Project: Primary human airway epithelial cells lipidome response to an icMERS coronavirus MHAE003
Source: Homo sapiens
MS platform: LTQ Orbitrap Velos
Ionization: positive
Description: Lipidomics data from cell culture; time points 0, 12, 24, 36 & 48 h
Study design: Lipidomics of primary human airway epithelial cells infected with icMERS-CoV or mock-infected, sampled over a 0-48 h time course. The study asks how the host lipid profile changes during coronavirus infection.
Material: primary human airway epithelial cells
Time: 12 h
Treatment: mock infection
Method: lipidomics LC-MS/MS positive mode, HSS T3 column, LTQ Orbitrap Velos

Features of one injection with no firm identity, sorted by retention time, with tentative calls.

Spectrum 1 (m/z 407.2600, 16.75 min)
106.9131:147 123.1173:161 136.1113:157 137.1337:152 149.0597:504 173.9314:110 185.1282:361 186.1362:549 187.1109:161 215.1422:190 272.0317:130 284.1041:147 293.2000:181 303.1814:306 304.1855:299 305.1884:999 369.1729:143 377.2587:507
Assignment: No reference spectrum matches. No formula scored well. Low-mass fragments fit 137.1337 C10H17+, 123.1173 C9H15+.

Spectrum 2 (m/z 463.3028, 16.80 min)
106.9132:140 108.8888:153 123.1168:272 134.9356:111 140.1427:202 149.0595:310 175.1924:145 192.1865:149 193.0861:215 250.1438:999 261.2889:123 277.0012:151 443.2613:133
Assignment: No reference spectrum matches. No formula scored well. Low-mass fragments fit 140.1427 C9H18N+, 123.1168 C9H15+.

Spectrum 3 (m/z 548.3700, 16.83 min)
103.0391:999[C4H7O3+] 104.0423:215 105.0433:98 121.0651:73[C8H9O+] 147.0652:65[C6H11O4+] 148.0691:41 165.0907:114[C10H13O2+] 166.0946:95 234.1937:46 235.1197:72 236.1217:71 277.2157:121[C18H29O2+] 278.2201:127 279.2225:120 418.2134:51 419.2185:71[C20H36O7P+] 437.2046:55
Assignment: Ion formula probably C28H55NO7P+. A better scan would help confirm this.

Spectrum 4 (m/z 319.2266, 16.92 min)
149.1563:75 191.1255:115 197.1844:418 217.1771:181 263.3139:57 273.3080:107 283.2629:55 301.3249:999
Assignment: Ion formula probably C20H31O3+. A better scan would help confirm this. Much of the strong signal is not assigned to this ion.

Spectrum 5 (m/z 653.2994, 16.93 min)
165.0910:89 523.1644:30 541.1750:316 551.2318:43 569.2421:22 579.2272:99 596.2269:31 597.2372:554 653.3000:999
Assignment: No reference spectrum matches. Tentative formulas, best first: C29H49O16+ (97% of fragment height). If right, neutral C29H48O16, [M+H]+. If C29H49O16+: peaks explained: 597.2372 C25H41O16+, 579.2272 C25H39O15+, 569.2421 C24H41O15+, 551.2318 C24H39O14+, 541.1750 C21H33O16+, 523.1644 C21H31O15+, 165.0910 C10H13O2+. Losses from the precursor: C4H8 to 597.2372.

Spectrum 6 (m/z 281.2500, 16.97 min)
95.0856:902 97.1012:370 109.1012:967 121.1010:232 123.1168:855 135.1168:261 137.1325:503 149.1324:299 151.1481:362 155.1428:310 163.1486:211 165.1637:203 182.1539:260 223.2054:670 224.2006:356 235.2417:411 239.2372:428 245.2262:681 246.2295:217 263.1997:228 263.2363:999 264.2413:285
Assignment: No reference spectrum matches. No formula scored well. Low-mass fragments fit 163.1486 C12H19+.

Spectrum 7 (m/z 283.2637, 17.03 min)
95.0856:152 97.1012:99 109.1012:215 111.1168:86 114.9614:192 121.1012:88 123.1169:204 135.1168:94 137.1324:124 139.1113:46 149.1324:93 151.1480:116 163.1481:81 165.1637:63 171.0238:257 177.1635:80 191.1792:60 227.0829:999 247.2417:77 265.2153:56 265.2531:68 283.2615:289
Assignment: C18H35O2+; most likely C18H34O2 as [M+H]+. No structure assigned.

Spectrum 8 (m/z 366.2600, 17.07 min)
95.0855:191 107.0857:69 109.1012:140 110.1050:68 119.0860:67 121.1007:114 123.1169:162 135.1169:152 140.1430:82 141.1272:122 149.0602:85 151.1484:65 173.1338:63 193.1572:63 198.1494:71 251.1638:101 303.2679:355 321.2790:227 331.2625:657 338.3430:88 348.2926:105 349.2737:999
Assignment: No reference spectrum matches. No formula scored well. Low-mass fragments fit 173.1338 C13H17+, 151.1484 C11H19+, 140.1430 C9H18N+, 135.1169 C10H15+, 123.1169 C9H15+, 121.1007 C9H13+, 119.0860 C9H11+, 109.1012 C8H13+, 107.0857 C8H11+, 95.0855 C7H11+.

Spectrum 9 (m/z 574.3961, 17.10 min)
90.0629:110 100.1121:104 103.0390:669[C4H7O3+] 121.0648:508[C8H9O+] 123.0813:88[C8H11O+] 133.0859:999[C6H13O3+] 134.0888:189 140.1435:279 147.0803:196[C10H11O+] 165.0909:431[C10H13O2+] 166.0941:94 177.1118:224[C8H17O4+] 207.9979:459 209.1169:126[C12H17O3+] 247.2051:440[C17H27O+] 248.2088:269 277.2166:249[C18H29O2+] 291.2313:487[C19H31O2+] 292.2349:273 367.2827:171[C22H39O4+] 462.3538:256 574.3956:489[precursor]
Assignment: Ion formula probably C30H56NO9+.

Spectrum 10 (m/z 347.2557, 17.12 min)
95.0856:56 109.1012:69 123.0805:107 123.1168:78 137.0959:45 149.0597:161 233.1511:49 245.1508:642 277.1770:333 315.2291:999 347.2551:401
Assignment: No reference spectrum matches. No formula scored well. Losses from the precursor: CH4O to 315.2291. Low-mass fragments fit 123.1168 C9H15+, 109.1012 C8H13+, 95.0856 C7H11+.

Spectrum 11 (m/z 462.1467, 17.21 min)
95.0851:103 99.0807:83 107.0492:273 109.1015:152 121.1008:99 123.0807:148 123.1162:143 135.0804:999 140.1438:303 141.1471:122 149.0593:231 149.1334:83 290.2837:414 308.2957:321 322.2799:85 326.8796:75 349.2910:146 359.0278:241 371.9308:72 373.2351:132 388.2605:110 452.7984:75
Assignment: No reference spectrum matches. No formula scored well. Low-mass fragments fit 149.1334 C11H17+, 140.1438 C9H18N+, 121.1008 C9H13+, 109.1015 C8H13+, 95.0851 C7H11+.

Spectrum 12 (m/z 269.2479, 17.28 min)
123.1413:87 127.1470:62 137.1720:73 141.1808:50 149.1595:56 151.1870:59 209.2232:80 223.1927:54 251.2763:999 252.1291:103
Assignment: Composition C17H33O2+; not identified further. A better scan would help confirm this. Much of the strong signal is not assigned to this ion.

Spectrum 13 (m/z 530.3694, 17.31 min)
103.0390:999[C4H7O3+] 121.0648:568[C8H9O+] 122.0686:132 133.0859:832 134.0891:206 147.0801:161[C10H11O+] 165.0909:477[C10H13O2+] 209.1164:166[C12H17O3+] 235.1158:106 247.2062:197[C17H27O+] 248.2086:334 291.2310:223[C19H31O2+] 292.2346:351 300.9091:977 301.9108:107 318.9197:269 331.9258:154 355.9281:311 389.2716:142 463.8795:138 488.8864:200 530.3682:719[precursor]
Assignment: Ion formula probably C28H52NO8+.

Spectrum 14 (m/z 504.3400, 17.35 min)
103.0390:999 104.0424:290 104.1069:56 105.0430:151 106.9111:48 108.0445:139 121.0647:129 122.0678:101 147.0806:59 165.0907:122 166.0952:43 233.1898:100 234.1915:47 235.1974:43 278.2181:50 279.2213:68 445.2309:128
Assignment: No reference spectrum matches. No formula scored well. Low-mass fragments fit 104.1069 C5H14NO+, 103.0390 C4H7O3+.

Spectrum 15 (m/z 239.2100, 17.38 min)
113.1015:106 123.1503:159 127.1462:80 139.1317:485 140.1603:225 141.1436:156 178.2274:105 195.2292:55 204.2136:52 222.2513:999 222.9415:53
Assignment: Composition C14H27N2O+; not identified further. A better scan would help confirm this. Much of the strong signal is not assigned to this ion.
